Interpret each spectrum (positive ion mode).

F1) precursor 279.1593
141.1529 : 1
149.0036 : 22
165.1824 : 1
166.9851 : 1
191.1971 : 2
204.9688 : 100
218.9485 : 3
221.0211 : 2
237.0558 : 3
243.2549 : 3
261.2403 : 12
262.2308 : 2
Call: Ion formula probably C16H23O4+. A better scan would help confirm this. Much of the strong signal is not assigned to this ion. Retention 0.0 min.

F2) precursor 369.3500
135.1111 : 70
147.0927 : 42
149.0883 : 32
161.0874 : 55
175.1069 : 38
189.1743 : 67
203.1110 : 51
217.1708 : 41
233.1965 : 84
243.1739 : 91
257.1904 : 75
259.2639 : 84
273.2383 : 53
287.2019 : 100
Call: Composition C27H45+; not identified further. A better scan would help confirm this. Much of the strong signal is not assigned to this ion. Retention 0.1 min.

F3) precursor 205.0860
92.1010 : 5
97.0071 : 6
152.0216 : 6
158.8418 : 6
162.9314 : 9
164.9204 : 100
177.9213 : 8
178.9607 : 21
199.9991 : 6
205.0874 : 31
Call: Likely inorganic or metal-containing ion. Retention 0.1 min.

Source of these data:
Organism or sample type: Homo sapiens
MS platform: LTQ Velos ETD
Study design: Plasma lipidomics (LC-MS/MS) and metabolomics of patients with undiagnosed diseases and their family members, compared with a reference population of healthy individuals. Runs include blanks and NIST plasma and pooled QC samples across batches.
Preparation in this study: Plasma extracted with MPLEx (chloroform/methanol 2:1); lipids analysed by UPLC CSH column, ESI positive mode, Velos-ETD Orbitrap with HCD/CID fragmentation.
Method: LC-MS/MS lipidomics, positive mode
Clinical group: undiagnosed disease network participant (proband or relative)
Material: blood plasma
Title: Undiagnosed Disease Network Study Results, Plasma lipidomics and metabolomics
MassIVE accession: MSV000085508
